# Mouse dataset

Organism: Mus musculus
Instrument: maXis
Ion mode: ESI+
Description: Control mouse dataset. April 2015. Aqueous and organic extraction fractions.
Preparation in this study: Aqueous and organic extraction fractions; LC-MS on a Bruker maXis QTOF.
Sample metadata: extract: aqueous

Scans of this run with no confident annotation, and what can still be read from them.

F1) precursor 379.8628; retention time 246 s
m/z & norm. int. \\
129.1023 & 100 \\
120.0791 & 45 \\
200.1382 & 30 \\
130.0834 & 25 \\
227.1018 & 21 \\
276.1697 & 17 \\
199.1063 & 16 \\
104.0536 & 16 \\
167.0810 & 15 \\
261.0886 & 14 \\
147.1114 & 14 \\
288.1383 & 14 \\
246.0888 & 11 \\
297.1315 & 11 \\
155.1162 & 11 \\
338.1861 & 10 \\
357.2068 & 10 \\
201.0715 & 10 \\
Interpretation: Small ions: 147.1114 C6H15N2O2+, 129.1023 C6H13N2O+.

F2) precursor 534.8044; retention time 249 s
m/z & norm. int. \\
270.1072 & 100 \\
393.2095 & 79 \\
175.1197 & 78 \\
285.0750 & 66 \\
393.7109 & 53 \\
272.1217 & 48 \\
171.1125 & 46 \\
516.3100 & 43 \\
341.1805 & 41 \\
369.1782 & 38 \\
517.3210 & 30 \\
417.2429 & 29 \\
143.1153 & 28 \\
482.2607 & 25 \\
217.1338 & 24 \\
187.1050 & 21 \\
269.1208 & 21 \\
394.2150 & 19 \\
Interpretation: No confident match or formula.

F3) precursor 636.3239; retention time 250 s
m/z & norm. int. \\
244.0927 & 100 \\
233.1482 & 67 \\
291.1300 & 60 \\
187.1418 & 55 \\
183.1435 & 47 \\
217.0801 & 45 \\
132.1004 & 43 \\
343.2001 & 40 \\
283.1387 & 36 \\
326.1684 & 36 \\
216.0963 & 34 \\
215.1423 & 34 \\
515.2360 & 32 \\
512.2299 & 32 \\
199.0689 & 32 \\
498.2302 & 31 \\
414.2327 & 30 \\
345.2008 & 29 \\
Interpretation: Unassigned.

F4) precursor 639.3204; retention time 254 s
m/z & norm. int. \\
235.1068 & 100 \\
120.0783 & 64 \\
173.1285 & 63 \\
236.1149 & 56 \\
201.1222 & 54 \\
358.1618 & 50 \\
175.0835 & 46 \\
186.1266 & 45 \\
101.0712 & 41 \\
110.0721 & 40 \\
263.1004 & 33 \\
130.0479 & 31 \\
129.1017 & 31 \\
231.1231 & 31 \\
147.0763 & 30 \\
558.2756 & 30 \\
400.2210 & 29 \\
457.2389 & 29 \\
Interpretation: Small ions: 101.0712 C4H9N2O+.

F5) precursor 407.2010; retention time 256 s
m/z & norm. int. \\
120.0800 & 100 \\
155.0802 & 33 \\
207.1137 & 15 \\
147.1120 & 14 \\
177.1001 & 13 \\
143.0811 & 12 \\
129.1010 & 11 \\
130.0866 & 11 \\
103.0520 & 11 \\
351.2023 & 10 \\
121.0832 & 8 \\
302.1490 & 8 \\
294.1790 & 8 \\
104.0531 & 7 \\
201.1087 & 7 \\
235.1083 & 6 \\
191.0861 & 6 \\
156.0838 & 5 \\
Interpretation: Small ions: 130.0866 C6H12NO2+, 120.0800 C8H10N+. Possible markers: 120.0800 (phenylalanine immonium).

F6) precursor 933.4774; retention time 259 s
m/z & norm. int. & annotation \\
933.4760 & 100 & C46H65N10O11+ precursor \\
358.1735 & 10 &  \\
848.1395 & 7 &  \\
513.2291 & 7 &  \\
606.2272 & 7 &  \\
824.7593 & 6 &  \\
547.2291 & 6 &  \\
627.7355 & 6 &  \\
635.2876 & 6 &  \\
681.7871 & 6 &  \\
672.2588 & 6 &  \\
768.6708 & 6 &  \\
605.1349 & 6 & C26H21N8O10+ \\
794.8963 & 6 &  \\
332.1670 & 6 &  \\
675.2758 & 6 &  \\
169.0964 & 6 & C8H13N2O2+ \\
298.1652 & 6 &  \\
Interpretation: Best ion formula, uncertain: C46H65N10O11+. This ion alone may not settle the call. Estimated probability 0.63.

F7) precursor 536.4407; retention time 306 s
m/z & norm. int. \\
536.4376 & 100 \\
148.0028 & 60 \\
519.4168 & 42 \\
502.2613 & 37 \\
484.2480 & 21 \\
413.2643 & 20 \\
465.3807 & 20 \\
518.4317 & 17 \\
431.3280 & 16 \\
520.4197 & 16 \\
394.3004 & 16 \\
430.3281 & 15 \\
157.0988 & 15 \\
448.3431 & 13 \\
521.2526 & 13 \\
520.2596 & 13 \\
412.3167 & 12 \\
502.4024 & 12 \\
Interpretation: Best ion formula, uncertain: C31H58N3O4+.

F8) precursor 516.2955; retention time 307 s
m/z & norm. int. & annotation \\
337.2505 & 100 & C24H33O+ \\
126.0200 & 75 &  \\
462.2638 & 61 & C26H40NO4S+ (loss of 3 H2O) \\
319.2366 & 40 &  \\
463.2724 & 33 & C23H43O7S+ (loss of C3H3N) \\
355.2643 & 33 &  \\
173.1333 & 29 &  \\
161.1340 & 28 & C9H21S+ \\
159.1125 & 25 &  \\
480.2784 & 24 & C26H42NO5S+ (loss of 2 H2O) \\
223.1470 & 22 & C17H19+ \\
175.1471 & 21 & C13H19+ \\
481.2831 & 20 & C26H43NO5S+• \\
338.2495 & 19 & C20H36NOS+ \\
208.0616 & 19 & C7H14NO4S+ \\
335.2491 & 19 &  \\
309.2526 & 18 &  \\
356.2643 & 18 &  \\
Interpretation: [M+H]+ of C26H45NO7S; best candidate, uncertain: taurohyocholic acid, CC(CCC(=O)NCCS(=O)(=O)O)C1CCC2C3C(O)C(O)C4CC(O)CCC4(C)C3CCC12C. Estimated probability 0.54.
Ranked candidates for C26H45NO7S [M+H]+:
  54% taurohyocholic acid, CC(CCC(=O)NCCS(=O)(=O)O)C1CCC2C3C(O)C(O)C4CC(O)CCC4(C)C3CCC12C
  6% CC(CCC(=O)NCCS(=O)(=O)O)C1CCC2C3(O)CCC4CC(O)CCC4(C)C3CC(O)C12C
  4% CC(CCC(=O)NCCS(=O)(=O)O)C1CCC2(O)C3C(O)CC4CC(O)CCC4(C)C3CCC12C
  36% not listed

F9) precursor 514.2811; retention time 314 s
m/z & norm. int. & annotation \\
335.2357 & 100 & C24H31O+ \\
126.0206 & 80 & C2H8NO3S+ \\
353.2468 & 62 &  \\
460.2481 & 58 & C26H38NO4S+ (loss of 3 H2O) \\
227.1413 & 49 & C16H19O+ \\
337.2504 & 46 & C24H33O+ \\
317.2281 & 41 & C21H33S+ \\
478.2565 & 40 & C26H40NO5S+ (loss of 2 H2O) \\
336.2434 & 38 & C24H32O+• \\
319.2408 & 35 & C24H31+ \\
159.1129 & 33 &  \\
208.0640 & 28 & C7H14NO4S+ \\
446.3270 & 25 &  \\
161.1317 & 22 & C12H17+ \\
354.2535 & 22 & C24H34O2+• \\
199.1517 & 21 & C12H23S+ \\
197.1315 & 21 & C15H17+ \\
235.1467 & 20 & C18H19+ \\
Interpretation: [M+H]+ of C26H43NO7S; best candidate, uncertain: 7-oxo-taurodeoxycholate, CC(CCC(=O)NCCS(=O)(=O)O)C1CCC2C3C(=O)CC4CC(O)CCC4(C)C3CC(O)C12C. Estimated probability 0.65.
Ranked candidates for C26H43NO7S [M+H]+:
  65% 7-oxo-taurodeoxycholate, CC(CCC(=O)NCCS(=O)(=O)O)C1CCC2C3C(=O)CC4CC(O)CCC4(C)C3CC(O)C12C
  35% not listed

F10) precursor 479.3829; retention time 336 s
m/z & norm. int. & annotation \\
479.3846 & 100 & C28H51N2O4+ precursor \\
425.3511 & 65 & C28H45N2O+ (loss of 3 H2O) \\
443.3626 & 52 & C28H47N2O2+ (loss of 2 H2O) \\
461.3727 & 31 & C28H49N2O3+ (loss of H2O) \\
408.3265 & 28 & C28H42NO+ (loss of H9NO3) \\
426.3553 & 25 &  \\
337.2485 & 18 & C19H33N2O3+ \\
444.3614 & 16 &  \\
409.3228 & 10 &  \\
154.1231 & 10 & C9H16NO+ \\
462.3758 & 9 &  \\
199.1476 & 7 & C15H19+ \\
293.2308 & 7 &  \\
319.2395 & 7 &  \\
128.1054 & 6 & C7H14NO+ \\
213.1596 & 6 & C11H21N2O2+ \\
309.2535 & 6 & C18H33N2O2+ \\
338.2551 & 6 &  \\
Interpretation: [M+H]+ of C28H50N2O4; probably Putrescine-CA, CC(CCC(=O)NCCCCN)C1CCC2C3C(O)CC4CC(O)CCC4(C)C3CC(O)C12C or a near isomer. Estimated probability 0.89.
Ranked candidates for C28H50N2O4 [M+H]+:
  48% Putrescine-CA, CC(CCC(=O)NCCCCN)C1CCC2C3C(O)CC4CC(O)CCC4(C)C3CC(O)C12C
  3% CC(CCC(=O)NCCCCN)C1CCC2C3C(O)C(O)C4CC(O)CCC4(C)C3CCC12C (in silico)
  49% not listed

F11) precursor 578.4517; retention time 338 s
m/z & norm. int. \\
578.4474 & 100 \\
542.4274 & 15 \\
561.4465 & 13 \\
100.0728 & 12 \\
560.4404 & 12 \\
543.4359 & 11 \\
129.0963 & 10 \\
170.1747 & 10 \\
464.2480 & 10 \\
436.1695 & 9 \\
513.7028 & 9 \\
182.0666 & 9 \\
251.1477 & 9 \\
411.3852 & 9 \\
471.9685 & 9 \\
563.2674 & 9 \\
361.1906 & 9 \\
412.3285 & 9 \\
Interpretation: Best ion formula, uncertain: C33H60N3O5+. A better scan would help confirm this.

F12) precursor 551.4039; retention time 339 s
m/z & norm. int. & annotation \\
551.4034 & 100 & C31H55N2O6+ precursor \\
533.3917 & 29 & C31H53N2O5+ (loss of H2O) \\
430.3289 & 14 & C27H44NO3+ \\
448.3344 & 14 &  \\
516.3907 & 12 & C31H52N2O4+• \\
126.0892 & 11 &  \\
534.3945 & 10 &  \\
143.1181 & 10 & C7H15N2O+ \\
412.3203 & 10 &  \\
515.3845 & 9 & C31H51N2O4+ (loss of 2 H2O) \\
413.3248 & 9 & C24H45O5+ \\
507.1528 & 8 &  \\
497.3723 & 8 & C31H49N2O3+ (loss of 3 H2O) \\
337.2524 & 7 &  \\
479.3568 & 6 & C28H49NO5+• \\
331.1217 & 6 &  \\
395.3221 & 6 & C23H43N2O3+ \\
449.3407 & 6 &  \\
Interpretation: Best ion formula, uncertain: C31H55N2O6+. Estimated probability 0.81.

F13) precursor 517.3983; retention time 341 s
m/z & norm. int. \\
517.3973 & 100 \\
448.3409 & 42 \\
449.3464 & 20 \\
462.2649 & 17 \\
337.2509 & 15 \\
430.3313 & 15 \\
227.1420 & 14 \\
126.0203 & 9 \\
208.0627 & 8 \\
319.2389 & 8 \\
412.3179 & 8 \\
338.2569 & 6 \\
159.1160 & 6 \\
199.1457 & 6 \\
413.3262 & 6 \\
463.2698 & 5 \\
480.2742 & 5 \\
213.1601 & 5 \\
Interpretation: Small ions: 159.1160 C12H15+.

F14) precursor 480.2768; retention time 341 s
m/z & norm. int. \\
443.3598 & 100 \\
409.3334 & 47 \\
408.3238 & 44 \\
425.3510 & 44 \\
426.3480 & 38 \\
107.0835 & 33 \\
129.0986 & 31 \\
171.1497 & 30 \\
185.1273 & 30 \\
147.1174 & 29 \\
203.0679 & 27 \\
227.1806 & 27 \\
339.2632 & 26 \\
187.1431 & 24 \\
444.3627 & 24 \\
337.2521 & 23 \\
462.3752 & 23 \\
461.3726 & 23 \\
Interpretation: Best ion formula, uncertain: C26H42NO5S+. A better scan would help confirm this. Some main peaks are unassigned, so the spectrum may be mixed.

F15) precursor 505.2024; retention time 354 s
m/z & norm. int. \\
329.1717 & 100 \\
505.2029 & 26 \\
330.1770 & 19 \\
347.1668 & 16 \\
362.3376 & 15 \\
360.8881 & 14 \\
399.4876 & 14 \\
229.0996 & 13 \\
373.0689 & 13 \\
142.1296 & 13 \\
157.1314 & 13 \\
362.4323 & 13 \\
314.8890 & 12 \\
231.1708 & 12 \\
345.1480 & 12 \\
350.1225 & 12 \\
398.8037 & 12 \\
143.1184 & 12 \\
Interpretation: Best ion formula, uncertain: C24H34NaO10+. Some main peaks are unassigned, so the spectrum may be mixed.
